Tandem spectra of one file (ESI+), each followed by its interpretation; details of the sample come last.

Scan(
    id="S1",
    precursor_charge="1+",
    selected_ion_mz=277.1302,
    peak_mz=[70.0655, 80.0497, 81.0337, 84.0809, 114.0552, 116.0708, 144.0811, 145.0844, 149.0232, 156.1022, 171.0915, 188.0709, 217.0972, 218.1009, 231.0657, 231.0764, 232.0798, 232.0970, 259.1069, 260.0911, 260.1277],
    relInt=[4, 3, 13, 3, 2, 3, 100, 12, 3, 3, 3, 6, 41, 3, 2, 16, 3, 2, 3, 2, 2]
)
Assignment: Formula candidates: C13H17N4O3+ (88% of fragment height). Low-mass fragments fit 144.0811 C10H10N+, 81.0337 C5H5O+. RT 53 s.

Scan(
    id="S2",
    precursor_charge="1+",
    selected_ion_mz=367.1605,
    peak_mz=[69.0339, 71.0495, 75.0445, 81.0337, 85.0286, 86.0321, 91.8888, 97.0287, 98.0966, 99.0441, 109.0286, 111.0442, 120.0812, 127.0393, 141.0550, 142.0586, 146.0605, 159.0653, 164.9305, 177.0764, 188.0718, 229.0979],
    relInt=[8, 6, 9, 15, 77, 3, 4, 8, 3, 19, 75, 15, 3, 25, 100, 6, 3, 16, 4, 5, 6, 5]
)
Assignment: Low-mass fragments fit 159.0653 C7H11O4+, 141.0550 C7H9O3+, 127.0393 C6H7O3+, 111.0442 C6H7O2+, 109.0286 C6H5O2+, 99.0441 C5H7O2+, 97.0287 C5H5O2+, 85.0286 C4H5O2+, 81.0337 C5H5O+, 75.0445 C3H7O2+, 71.0495 C4H7O+, 69.0339 C4H5O+. RT 59 s.

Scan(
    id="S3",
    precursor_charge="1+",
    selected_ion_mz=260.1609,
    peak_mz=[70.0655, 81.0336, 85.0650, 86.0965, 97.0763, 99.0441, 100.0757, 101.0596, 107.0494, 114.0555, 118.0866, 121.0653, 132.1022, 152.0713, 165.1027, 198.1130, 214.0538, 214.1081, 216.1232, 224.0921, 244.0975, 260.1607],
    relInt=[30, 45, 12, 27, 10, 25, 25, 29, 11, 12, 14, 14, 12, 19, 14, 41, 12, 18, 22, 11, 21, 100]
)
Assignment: Best ion formula, uncertain: C11H22N3O4+. Confidence 0.59. RT 52 s.
Annotated peaks: m/z 260.1607 C11H22N3O4+ precursor | m/z 216.1232 C10H18NO4+ | m/z 214.1081 C10H16NO4+ | m/z 198.1130 C10H16NO3+ | m/z 165.1027 C9H13N2O+ | m/z 152.0713 C8H10NO2+ | m/z 132.1022 C6H14NO2+ | m/z 121.0653 C8H9O+ | m/z 118.0866 C5H12NO2+ | m/z 114.0555 C5H8NO2+ | m/z 107.0494 C7H7O+ | m/z 101.0596 C5H9O2+ | m/z 100.0757 C5H10NO+ | m/z 99.0441 C5H7O2+ | m/z 97.0763 C5H9N2+ | m/z 86.0965 C5H12N+ | m/z 85.0650 C5H9O+ | m/z 81.0336 C5H5O+ | m/z 70.0655 C4H8N+

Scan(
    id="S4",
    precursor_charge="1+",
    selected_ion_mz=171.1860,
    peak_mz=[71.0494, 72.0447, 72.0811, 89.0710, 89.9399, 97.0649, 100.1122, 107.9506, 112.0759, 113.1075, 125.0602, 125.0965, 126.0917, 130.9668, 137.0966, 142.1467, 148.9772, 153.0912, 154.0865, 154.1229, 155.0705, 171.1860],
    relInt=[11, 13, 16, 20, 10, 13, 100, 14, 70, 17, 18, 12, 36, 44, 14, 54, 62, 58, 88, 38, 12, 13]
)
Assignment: Ion C10H23N2+, likely [M+H]+ of C10H22N2; structure open. Some main peaks are unassigned, so the spectrum may be mixed. RT 63 s.

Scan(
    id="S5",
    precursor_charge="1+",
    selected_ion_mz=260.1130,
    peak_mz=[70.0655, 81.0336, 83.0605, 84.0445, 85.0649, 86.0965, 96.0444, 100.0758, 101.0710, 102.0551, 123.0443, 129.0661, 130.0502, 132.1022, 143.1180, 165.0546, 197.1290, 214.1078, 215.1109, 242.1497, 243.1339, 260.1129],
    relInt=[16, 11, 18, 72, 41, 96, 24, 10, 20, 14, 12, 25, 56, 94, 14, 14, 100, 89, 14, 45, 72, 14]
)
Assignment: Ion C11H18NO6+, likely [M+H]+ of C11H17NO6; structure open. Likely class: Carboxylic acids and derivatives. Confidence 0.92. RT 38 s.
Annotated peaks: m/z 260.1129 C11H18NO6+ precursor | m/z 214.1078 C10H16NO4+ | m/z 165.0546 C9H9O3+ | m/z 132.1022 C6H14NO2+ | m/z 130.0502 C5H8NO3+ | m/z 123.0443 C7H7O2+ | m/z 102.0551 C4H8NO2+ | m/z 100.0758 C5H10NO+ | m/z 96.0444 C5H6NO+ | m/z 86.0965 C5H12N+ | m/z 85.0649 C5H9O+ | m/z 84.0445 C4H6NO+ | m/z 81.0336 C5H5O+ | m/z 70.0655 C4H8N+

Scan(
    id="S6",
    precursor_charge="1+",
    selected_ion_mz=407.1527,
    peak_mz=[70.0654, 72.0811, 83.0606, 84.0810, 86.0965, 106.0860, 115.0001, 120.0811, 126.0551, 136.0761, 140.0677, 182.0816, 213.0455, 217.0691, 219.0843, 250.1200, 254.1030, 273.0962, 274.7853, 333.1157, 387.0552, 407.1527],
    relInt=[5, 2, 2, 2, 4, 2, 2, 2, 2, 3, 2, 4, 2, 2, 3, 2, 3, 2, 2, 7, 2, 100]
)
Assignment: Low-mass fragments fit 136.0761 C8H10NO+, 126.0551 C6H8NO2+, 120.0811 C8H10N+, 106.0860 C4H12NO2+, 86.0965 C5H12N+, 84.0810 C5H10N+, 83.0606 C4H7N2+, 72.0811 C4H10N+, 70.0654 C4H8N+. RT 40 s.

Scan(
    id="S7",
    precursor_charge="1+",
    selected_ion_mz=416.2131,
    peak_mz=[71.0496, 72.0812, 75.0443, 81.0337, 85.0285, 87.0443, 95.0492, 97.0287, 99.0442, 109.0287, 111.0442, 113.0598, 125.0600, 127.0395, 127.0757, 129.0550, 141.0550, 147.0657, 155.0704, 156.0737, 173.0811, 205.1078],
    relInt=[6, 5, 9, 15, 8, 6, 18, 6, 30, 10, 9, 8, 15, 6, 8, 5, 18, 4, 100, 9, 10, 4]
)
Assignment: Ion C16H34NO11+, likely [M+NH4]+ of C16H30O11; structure open. Likely class: Organooxygen compounds. Confidence 0.87. RT 59 s.
Annotated peaks: m/z 205.1078 C9H17O5+ | m/z 173.0811 C8H13O4+ | m/z 155.0704 C8H11O3+ | m/z 147.0657 C6H11O4+ | m/z 141.0550 C7H9O3+ | m/z 129.0550 C6H9O3+ | m/z 127.0757 C7H11O2+ | m/z 127.0395 C6H7O3+ | m/z 125.0600 C7H9O2+ | m/z 113.0598 C6H9O2+ | m/z 111.0442 C6H7O2+ | m/z 109.0287 C6H5O2+ | m/z 99.0442 C5H7O2+ | m/z 97.0287 C5H5O2+ | m/z 95.0492 C6H7O+ | m/z 87.0443 C4H7O2+ | m/z 85.0285 C4H5O2+ | m/z 81.0337 C5H5O+ | m/z 75.0443 C3H7O2+ | m/z 71.0496 C4H7O+

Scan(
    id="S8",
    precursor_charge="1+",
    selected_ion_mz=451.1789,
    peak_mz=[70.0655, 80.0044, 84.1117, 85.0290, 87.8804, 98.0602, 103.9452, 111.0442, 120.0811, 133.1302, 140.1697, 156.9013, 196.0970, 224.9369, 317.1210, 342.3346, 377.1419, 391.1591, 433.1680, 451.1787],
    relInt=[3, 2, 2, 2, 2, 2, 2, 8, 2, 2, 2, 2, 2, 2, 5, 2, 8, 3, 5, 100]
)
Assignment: Neutral losses: H2O to 433.1680, C2H4O2 to 391.1591. Low-mass fragments fit 120.0811 C8H10N+, 111.0442 C6H7O2+, 98.0602 C5H8NO+, 85.0290 C4H5O2+, 70.0655 C4H8N+. RT 34 s.
